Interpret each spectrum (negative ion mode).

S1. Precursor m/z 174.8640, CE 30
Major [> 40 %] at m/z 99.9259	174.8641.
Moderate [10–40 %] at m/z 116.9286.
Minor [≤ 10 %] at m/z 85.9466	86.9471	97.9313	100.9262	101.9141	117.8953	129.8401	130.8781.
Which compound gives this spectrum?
Reads as inorganic or metal-containing ion. Estimated probability 0.80. Observed at 7.3 min.

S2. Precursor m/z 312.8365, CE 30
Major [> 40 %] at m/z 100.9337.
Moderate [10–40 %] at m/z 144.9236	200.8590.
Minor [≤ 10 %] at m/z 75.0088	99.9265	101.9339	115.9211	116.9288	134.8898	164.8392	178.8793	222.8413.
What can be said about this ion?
Reads as inorganic or metal-containing ion. Estimated probability 0.80. Observed at 7.3 min.

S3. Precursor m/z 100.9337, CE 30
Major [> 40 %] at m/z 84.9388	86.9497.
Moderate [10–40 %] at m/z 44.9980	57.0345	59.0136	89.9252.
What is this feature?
Reads as inorganic or metal-containing ion. Estimated probability 0.80. Observed at 7.3 min.

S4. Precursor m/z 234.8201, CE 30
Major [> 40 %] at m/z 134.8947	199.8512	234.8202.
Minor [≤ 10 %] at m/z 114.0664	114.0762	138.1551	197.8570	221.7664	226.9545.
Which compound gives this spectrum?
Reads as inorganic or metal-containing ion. Estimated probability 0.80. Observed at 7.3 min.

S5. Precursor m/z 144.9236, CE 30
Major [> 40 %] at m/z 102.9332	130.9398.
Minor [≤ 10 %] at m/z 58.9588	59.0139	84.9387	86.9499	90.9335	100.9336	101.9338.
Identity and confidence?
Reads as inorganic or metal-containing ion. Estimated probability 0.80. Observed at 7.3 min.

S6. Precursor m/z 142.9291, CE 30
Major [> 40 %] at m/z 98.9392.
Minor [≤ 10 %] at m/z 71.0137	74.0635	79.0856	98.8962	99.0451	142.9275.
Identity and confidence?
Reads as inorganic or metal-containing ion. Estimated probability 0.80. Observed at 7.3 min.

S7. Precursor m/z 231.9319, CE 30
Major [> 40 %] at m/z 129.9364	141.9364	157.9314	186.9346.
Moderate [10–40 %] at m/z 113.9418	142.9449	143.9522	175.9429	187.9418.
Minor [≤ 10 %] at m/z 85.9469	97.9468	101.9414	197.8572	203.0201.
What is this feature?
Reads as inorganic or metal-containing ion. Estimated probability 0.80. Observed at 7.3 min.

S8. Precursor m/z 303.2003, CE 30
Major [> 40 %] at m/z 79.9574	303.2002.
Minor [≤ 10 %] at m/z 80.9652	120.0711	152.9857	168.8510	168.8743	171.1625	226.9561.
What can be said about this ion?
Likely formula C16H32O3S ([M-H]-, ion C16H31O3S-). Class: Organic sulfonic acids and derivatives. A better scan would help confirm this. Estimated probability 0.92. Observed at 7.3 min.
Structure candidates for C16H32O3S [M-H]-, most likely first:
  hexadec-2-ene-1-sulfonic acid, CCCCCCCCCCCCCC=CCS(=O)(=O)O: 28%
  something else: 72%

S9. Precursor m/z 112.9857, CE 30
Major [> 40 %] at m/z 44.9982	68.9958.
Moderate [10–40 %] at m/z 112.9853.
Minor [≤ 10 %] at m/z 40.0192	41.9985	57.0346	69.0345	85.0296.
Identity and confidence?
[M-H]- of C2HF3O2; best candidate, uncertain: Trifluoroacetic acid, O=C(O)C(F)(F)F. Class: Carboxylic acids and derivatives. Estimated probability 0.53. Observed at 7.4 min.
Annotated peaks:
  m/z 112.9853 C2F3O2- (precursor)
  m/z 68.9958 CF3- (CO2 lost)
Structure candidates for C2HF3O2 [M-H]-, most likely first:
  Trifluoroacetic acid, O=C(O)C(F)(F)F: 53%
  something else: 47%

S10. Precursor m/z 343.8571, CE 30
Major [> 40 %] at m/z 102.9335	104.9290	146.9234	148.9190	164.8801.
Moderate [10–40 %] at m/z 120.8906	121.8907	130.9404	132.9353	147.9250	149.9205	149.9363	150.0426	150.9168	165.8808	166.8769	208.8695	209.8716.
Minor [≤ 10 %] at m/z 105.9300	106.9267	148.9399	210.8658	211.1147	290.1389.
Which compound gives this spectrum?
Reads as inorganic or metal-containing ion. Estimated probability 0.80. Observed at 7.4 min.

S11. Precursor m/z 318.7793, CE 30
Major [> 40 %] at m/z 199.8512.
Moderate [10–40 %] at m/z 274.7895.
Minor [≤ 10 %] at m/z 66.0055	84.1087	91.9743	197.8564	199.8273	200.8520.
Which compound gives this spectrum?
Reads as inorganic or metal-containing ion. Estimated probability 0.80. Observed at 7.4 min.

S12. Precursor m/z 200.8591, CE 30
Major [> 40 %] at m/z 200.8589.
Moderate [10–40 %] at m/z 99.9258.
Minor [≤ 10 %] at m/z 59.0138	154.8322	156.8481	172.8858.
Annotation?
Reads as inorganic or metal-containing ion. Estimated probability 0.80. Observed at 7.4 min.

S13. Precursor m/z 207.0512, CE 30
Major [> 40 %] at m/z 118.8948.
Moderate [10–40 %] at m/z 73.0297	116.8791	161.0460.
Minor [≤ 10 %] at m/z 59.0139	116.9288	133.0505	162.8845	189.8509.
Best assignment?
Best ion formula, uncertain: C7H11O7-. Much of the strong signal is not assigned to this ion. Observed at 7.4 min.

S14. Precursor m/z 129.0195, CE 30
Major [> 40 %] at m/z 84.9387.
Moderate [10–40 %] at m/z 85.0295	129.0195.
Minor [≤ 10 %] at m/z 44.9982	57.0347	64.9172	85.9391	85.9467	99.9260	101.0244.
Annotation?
Likely formula C5H6O4 ([M-H]-, ion C5H5O4-). Much of the strong signal is not assigned to this ion. The spectrum may be mixed. Observed at 7.4 min.

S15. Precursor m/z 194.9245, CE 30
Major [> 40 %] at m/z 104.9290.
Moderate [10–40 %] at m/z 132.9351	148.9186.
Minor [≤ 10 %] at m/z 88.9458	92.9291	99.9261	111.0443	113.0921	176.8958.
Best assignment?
Reads as inorganic or metal-containing ion. Estimated probability 0.80. Observed at 7.4 min.

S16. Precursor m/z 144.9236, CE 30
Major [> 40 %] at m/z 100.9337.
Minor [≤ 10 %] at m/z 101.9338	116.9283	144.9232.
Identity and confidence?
Reads as inorganic or metal-containing ion. A better scan would help confirm this. Estimated probability 0.76. Observed at 7.4 min.

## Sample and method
Source: Lacticaseibacillus casei
Acquired on: Thermo Orbitrap Exploris 120
Preparation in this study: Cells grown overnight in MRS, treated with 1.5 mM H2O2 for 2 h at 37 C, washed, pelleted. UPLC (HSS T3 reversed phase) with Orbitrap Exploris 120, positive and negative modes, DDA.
Study design: Evolved and wild-type Lacticaseibacillus casei were exposed to hydrogen peroxide oxidative stress for 2 hours. Untargeted metabolomics compared the metabolic pathways of the two strains in positive and negative ion modes.
Method: negative ion mode, reversed phase
Medium: MRS
Dose: 1.5 mM
Treatment: hydrogen peroxide oxidative stress
Material: bacterial cells
Time: 2 hours
Genotype: evolved strain
Study: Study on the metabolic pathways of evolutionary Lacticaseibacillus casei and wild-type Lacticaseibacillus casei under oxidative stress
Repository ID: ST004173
